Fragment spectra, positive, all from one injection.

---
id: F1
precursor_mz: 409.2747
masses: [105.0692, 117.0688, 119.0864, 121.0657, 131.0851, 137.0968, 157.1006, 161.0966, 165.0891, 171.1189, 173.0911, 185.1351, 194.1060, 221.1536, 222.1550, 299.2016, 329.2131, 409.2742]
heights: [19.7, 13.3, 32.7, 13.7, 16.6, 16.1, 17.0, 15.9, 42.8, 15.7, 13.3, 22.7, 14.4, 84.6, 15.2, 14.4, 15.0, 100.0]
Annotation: Tentative composition C27H37O3+. RT = 8.2 min

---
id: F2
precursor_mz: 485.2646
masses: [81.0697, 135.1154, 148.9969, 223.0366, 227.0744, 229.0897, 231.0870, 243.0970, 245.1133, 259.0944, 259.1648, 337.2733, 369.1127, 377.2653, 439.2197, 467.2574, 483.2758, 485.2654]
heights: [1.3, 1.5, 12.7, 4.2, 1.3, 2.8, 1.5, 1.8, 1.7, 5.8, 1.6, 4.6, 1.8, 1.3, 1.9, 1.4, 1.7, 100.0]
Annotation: Likely CCCCCC=CCC=CCCCCCCCC(=O)OCC(O)COP(=O)(O)OCC or a close isomer (C23H43O7P, [M+Na]+). RT = 8.2 min.
Fragment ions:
  485.2654 precursor
  377.2653 C21H38NaO4+ (loss of C2H5O3P)
  337.2733 C21H37O3+ (loss of C2H6NaO4P)
  148.9969 C2H7NaO4P+
  81.0697 C6H9+
Possible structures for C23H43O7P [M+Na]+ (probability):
  CCCCCC=CCC=CCCCCCCCC(=O)OCC(O)COP(=O)(O)OCC, p=0.71
  none of these, p=0.29

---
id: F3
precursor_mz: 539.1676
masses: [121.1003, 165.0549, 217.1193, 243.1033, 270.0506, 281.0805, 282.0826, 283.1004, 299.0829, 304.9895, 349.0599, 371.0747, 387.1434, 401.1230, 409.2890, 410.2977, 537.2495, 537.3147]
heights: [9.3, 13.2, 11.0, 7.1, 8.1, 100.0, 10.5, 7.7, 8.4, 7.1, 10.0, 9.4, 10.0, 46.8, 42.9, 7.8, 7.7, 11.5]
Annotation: Tentative composition C30H28NaO8+. RT = 8.5 min.
Fragment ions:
  401.1230 C21H21O8+ (loss of C9H7Na)
  387.1434 C21H23O7+ (loss of C9H5NaO)
  371.0747 C17H16NaO8+ (loss of C13H12)
  281.0805 C17H13O4+
  217.1193 C12H18NaO2+
  165.0549 C9H9O3+
  121.1003 C9H13+

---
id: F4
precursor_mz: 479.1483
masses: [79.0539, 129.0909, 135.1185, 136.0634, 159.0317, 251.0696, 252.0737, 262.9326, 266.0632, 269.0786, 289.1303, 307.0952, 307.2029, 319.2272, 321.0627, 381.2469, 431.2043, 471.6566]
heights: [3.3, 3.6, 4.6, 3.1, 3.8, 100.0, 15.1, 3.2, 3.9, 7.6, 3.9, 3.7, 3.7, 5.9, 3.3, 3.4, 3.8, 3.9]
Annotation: Tentative composition C28H24NaO6+. This scan alone may not settle the call. RT = 8.4 min.
Fragment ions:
  269.0786 C14H14NaO4+
  251.0696 C16H11O3+

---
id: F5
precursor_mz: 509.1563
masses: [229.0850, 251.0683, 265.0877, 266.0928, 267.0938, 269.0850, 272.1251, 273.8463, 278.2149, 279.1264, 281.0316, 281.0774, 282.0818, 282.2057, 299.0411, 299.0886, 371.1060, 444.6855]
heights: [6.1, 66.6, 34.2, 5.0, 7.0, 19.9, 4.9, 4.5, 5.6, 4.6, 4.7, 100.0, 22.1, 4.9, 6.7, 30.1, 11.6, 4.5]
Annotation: Reads as metal adduct ion. RT = 8.5 min

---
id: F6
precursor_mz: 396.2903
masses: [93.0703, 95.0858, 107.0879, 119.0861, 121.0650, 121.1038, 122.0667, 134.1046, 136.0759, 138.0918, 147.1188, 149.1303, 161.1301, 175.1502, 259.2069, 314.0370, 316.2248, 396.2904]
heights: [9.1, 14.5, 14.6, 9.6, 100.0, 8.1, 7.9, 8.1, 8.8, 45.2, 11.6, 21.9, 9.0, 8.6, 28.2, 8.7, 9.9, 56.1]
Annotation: Ion formula C26H38NO2+; adduct and structure open. This scan alone may not settle the call. RT = 8.4 min.
Fragment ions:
  396.2904 precursor
  138.0918 C8H12NO+
  136.0759 C8H10NO+
  121.0650 C8H9O+
  119.0861 C9H11+
  95.0858 C7H11+
  93.0703 C7H9+

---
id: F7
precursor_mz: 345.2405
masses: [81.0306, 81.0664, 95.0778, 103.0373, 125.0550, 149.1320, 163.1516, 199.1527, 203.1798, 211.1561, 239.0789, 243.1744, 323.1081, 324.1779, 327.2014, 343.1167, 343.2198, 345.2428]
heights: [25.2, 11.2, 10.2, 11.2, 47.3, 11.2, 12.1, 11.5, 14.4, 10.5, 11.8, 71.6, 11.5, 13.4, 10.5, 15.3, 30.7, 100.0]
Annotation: Small ions: 149.1320 C11H17+. Formula: undetermined. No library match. RT = 8.4 min

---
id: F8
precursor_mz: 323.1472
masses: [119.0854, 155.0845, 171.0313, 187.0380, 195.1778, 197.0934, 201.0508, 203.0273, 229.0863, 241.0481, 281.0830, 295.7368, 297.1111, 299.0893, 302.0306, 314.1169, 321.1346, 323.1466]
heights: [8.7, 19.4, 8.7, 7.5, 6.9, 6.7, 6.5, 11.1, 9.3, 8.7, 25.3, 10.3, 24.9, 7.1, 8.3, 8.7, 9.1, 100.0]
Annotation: Small ions: 119.0854 C9H11+. Formula: undetermined. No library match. RT = 8.5 min

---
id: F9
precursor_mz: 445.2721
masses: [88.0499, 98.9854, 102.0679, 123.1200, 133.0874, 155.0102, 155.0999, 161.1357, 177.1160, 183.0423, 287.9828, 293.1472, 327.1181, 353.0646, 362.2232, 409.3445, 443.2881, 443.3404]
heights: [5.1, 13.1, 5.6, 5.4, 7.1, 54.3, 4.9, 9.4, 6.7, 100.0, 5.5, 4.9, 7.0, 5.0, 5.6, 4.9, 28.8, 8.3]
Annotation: Tentative formulas, best first: C23H42O6P+, score 0.15. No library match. RT = 8.2 min

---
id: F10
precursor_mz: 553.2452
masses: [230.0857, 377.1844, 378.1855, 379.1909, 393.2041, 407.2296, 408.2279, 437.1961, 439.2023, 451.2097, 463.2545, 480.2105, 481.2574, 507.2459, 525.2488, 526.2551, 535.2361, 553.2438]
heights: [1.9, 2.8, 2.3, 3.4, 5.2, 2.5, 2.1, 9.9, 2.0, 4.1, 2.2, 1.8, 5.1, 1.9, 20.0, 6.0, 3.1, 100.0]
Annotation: Tentative composition C32H33N4O5+. RT = 8.6 min.
Fragment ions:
  553.2438 precursor
  525.2488 C31H33N4O4+ (loss of CO)
  451.2097 C25H29N3O5+•
  437.1961 C27H25N4O2+ (loss of C5H8O3)
  393.2041 C23H27N3O3+•
  378.1855 C27H24NO+ (loss of C5H9N3O4)

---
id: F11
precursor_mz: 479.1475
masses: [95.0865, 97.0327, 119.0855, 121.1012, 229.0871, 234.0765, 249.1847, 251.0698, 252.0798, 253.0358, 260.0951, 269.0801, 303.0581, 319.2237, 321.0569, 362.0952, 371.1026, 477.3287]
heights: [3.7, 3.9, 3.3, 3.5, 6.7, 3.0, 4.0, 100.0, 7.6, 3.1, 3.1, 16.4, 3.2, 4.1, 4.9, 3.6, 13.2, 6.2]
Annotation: Tentative composition C28H24NaO6+. This scan alone may not settle the call. RT = 8.4 min.
Fragment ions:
  269.0801 C16H13O4+
  251.0698 C16H11O3+

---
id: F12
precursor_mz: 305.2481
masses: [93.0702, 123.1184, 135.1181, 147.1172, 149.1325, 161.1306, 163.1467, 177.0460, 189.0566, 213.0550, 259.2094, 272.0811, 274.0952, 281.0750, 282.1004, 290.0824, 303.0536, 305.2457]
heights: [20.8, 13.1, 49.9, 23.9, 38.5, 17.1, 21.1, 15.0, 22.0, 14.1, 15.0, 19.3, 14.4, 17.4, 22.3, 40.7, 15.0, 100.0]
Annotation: Small ions: 149.1325 C11H17+, 147.1172 C11H15+, 93.0702 C7H9+. Formula: undetermined. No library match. RT = 8.5 min

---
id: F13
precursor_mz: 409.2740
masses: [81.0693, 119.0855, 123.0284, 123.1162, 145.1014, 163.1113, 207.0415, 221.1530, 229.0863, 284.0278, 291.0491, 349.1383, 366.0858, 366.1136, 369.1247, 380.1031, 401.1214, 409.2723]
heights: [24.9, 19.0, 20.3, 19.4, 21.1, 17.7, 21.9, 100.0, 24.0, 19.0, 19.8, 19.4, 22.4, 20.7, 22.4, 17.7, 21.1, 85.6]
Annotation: Ion formula C27H37O3+; adduct and structure open. Much of the strong signal is not assigned to this ion. RT = 8.4 min

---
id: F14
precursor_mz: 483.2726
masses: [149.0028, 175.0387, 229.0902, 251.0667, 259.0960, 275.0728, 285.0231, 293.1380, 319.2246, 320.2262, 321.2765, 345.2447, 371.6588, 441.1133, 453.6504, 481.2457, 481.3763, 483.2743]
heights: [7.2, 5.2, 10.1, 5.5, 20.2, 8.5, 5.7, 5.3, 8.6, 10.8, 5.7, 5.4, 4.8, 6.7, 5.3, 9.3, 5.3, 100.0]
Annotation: Tentative composition C27H40NaO6+. Another ion of the same compound would help confirm this. RT = 8.5 min

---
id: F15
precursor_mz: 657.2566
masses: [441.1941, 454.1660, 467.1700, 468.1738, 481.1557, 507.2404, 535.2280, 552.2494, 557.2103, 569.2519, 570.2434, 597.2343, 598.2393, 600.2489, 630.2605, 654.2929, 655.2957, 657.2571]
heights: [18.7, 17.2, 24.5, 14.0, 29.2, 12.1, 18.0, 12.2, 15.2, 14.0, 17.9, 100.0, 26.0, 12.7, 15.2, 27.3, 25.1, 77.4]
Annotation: Tentative composition C35H37N4O9+. This scan alone may not settle the call. RT = 8.4 min.
Fragment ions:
  657.2571 precursor
  597.2343 C33H33N4O7+ (loss of C2H4O2)
  569.2519 C33H35N3O6+•
  552.2494 C33H34N3O5+ (loss of C2H3NO4)
  481.1557 C32H21N2O3+ (loss of C3H16N2O6)
  454.1660 C28H24NO5+
  441.1941 C28H27NO4+•

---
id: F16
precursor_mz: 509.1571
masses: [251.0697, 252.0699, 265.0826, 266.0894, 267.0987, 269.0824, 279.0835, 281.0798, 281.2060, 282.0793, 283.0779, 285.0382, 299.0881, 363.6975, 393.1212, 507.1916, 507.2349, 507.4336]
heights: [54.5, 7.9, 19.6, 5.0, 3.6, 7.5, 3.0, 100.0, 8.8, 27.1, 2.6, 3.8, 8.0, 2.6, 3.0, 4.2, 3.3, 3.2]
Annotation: Reads as metal adduct ion. RT = 8.5 min

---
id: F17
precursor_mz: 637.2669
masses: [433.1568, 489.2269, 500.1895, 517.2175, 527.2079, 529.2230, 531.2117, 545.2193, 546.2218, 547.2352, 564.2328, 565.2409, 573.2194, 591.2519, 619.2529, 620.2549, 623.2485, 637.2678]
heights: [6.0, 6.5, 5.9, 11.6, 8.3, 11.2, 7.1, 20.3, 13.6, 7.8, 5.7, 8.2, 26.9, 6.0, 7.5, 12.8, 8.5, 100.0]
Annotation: Tentative composition C36H37N4O7+. This scan alone may not settle the call. RT = 8.6 min.
Fragment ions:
  637.2678 precursor
  623.2485 C35H35N4O7+ (loss of CH2)
  547.2352 C33H31N4O4+ (loss of C3H6O3)
  546.2218 C30H32N3O7+ (loss of C6H5N)
  545.2193 C33H29N4O4+ (loss of C3H8O3)
  531.2117 C30H31N2O7+ (loss of C6H6N2)

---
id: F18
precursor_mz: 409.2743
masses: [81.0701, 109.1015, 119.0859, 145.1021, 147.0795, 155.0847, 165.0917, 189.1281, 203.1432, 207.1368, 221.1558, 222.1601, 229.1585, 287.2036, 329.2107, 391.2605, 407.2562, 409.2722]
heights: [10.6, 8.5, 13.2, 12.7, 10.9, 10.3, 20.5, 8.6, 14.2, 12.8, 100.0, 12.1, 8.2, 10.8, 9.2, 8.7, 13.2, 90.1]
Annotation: Tentative composition C27H37O3+. This scan alone may not settle the call. RT = 8.4 min

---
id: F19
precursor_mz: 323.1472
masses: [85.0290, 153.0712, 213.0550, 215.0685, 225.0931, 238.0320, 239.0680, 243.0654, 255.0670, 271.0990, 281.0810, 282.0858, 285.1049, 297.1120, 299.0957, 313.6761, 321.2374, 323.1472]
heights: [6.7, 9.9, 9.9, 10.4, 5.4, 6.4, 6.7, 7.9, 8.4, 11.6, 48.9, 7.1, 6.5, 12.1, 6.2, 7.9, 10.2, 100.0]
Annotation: Small ions: 85.0290 C4H5O2+. Formula: undetermined. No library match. RT = 8.6 min

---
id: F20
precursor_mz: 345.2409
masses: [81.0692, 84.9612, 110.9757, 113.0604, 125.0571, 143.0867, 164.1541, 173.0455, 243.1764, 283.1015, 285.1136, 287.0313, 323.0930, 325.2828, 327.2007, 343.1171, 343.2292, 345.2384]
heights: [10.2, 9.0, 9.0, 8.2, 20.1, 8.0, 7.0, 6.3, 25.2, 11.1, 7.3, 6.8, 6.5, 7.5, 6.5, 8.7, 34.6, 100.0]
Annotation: Tentative composition C20H34NaO3+. This scan alone may not settle the call. RT = 8.5 min

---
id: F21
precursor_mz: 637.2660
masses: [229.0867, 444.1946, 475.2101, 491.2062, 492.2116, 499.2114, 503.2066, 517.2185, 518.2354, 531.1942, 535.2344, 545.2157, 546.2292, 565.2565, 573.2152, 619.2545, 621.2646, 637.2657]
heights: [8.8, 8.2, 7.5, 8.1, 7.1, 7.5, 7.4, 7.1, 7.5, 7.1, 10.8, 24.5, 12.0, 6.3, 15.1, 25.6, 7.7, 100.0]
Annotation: Tentative composition C36H37N4O7+. RT = 8.6 min.
Fragment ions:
  637.2657 precursor
  619.2545 C36H35N4O6+ (loss of H2O)
  565.2565 C34H35N3O5+•
  546.2292 C35H32NO5+ (loss of CH5N3O2)
  545.2157 C30H31N3O7+•
  535.2344 C32H31N4O4+ (loss of C4H6O3)
  492.2116 C27H30N3O6+ (loss of C9H7NO)
  229.0867 C14H13O3+

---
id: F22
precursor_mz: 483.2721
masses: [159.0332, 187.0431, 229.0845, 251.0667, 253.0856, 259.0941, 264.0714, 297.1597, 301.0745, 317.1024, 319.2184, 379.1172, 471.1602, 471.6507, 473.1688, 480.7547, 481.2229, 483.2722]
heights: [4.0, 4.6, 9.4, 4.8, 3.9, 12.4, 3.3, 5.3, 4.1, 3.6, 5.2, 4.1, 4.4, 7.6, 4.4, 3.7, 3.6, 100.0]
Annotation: Tentative composition C27H40NaO6+. Another ion of the same compound would help confirm this. RT = 8.4 min

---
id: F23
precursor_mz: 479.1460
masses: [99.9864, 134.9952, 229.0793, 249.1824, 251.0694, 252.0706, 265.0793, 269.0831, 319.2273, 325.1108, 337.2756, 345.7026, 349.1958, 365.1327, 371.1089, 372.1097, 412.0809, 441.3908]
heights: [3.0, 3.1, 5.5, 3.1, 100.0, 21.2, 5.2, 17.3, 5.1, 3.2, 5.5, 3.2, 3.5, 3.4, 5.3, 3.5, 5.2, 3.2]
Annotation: Tentative composition C28H24NaO6+. This scan alone may not settle the call. RT = 8.4 min.
Fragment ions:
  251.0694 C16H11O3+

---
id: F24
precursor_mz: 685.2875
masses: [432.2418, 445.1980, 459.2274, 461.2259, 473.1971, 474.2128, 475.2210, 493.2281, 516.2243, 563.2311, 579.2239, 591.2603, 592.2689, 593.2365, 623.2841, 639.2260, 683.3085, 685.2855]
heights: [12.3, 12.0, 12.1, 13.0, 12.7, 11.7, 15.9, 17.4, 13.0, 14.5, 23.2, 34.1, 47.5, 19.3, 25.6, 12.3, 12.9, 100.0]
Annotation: Tentative formulas, best first: C37H41N4O9+, score 0.12. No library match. RT = 8.3 min

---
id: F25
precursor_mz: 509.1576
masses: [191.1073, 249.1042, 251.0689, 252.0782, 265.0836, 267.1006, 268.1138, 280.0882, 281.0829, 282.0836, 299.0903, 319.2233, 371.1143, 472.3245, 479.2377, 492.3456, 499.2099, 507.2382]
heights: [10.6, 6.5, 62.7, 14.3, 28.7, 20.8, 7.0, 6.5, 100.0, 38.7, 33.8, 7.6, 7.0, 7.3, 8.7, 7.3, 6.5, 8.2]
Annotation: Reads as metal adduct ion. RT = 8.5 min

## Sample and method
Species: Citrus sinensis
Acquired on: maXis 4G
Study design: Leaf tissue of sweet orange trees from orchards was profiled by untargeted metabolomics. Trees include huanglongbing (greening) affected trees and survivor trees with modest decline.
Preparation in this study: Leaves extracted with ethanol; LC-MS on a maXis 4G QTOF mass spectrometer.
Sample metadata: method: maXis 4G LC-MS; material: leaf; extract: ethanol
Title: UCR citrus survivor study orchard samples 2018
